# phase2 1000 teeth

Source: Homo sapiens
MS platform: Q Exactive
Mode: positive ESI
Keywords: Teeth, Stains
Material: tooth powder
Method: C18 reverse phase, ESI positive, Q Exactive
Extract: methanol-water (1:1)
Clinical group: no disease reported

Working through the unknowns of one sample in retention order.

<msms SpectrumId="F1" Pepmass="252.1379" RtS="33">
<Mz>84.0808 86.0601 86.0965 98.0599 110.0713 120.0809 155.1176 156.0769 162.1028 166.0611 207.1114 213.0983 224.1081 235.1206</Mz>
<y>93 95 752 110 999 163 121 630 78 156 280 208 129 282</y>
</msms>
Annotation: Low-mass fragments fit 120.0809 C8H10N+, 86.0965 C5H12N+, 86.0601 C4H8NO+, 84.0808 C5H10N+. Ranked ion formulas (unconfirmed): C9H22N3O3S+ (score 0.36, explains 64%). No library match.

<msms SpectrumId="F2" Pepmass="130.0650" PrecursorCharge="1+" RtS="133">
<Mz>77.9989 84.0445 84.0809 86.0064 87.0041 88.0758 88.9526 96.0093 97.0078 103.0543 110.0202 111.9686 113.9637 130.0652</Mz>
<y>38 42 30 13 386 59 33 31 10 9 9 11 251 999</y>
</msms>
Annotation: Composition C9H8N+; not identified further. Another ion of the same compound would help confirm this.

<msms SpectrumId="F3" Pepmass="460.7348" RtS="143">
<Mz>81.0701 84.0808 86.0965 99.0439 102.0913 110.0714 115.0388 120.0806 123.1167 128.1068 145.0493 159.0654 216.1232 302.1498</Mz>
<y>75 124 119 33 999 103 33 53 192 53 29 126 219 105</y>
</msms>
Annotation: Low-mass fragments fit 128.1068 C7H14NO+, 123.1167 C9H15+, 120.0806 C8H10N+, 110.0714 C5H8N3+, 102.0913 C5H12NO+, 86.0965 C5H12N+, 84.0808 C5H10N+, 81.0701 C6H9+. No confident formula. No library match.

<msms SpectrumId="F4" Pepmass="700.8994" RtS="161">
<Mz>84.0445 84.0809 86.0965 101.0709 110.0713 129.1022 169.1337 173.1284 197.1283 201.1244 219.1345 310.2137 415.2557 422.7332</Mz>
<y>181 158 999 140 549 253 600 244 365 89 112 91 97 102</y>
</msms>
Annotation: Low-mass fragments fit 173.1284 C8H17N2O2+, 169.1337 C9H17N2O+, 129.1022 C6H13N2O+, 110.0713 C5H8N3+, 101.0709 C4H9N2O+, 86.0965 C5H12N+, 84.0809 C5H10N+, 84.0445 C4H6NO+. No confident formula. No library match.

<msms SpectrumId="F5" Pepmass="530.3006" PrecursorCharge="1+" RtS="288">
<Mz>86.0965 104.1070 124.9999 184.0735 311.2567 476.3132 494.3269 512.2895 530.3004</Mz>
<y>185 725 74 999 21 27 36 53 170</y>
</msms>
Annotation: Low-mass fragments fit 104.1070 C5H14NO+, 86.0965 C5H12N+. No confident formula. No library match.

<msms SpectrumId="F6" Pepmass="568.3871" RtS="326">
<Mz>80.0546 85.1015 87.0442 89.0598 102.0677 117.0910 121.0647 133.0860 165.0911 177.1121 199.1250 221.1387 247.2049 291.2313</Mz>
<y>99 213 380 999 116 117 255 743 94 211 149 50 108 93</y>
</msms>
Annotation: Low-mass fragments fit 133.0860 C6H13O3+, 121.0647 C8H9O+, 117.0910 C6H13O2+, 89.0598 C4H9O2+, 87.0442 C4H7O2+, 85.1015 C6H13+. Ranked ion formulas (unconfirmed): C28H60NO6P2+ (score 0.10, explains 96%). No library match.

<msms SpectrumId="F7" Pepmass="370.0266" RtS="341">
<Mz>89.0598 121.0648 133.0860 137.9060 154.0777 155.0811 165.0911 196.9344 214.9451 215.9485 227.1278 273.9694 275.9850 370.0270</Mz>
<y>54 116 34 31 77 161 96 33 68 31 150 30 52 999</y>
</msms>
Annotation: Reads as inorganic or metal-containing ion.

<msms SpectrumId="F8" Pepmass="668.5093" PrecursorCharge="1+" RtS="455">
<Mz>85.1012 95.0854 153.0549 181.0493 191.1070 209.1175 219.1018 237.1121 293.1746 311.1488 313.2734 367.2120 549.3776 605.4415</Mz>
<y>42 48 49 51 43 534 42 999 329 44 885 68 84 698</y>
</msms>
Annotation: Best ion formula, uncertain: C38H70NO8+.
Assigned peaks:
605.4415 C36H61O7+ loss of C2H9NO
367.2120 C20H31O6+
313.2734 C19H37O3+
311.1488 C16H23O6+
293.1746 C17H25O4+
237.1121 C13H17O4+
219.1018 C13H15O3+
209.1175 C12H17O3+
191.1070 C12H15O2+
181.0493 C9H9O4+
153.0549 C8H9O3+
95.0854 C7H11+
85.1012 C6H13+
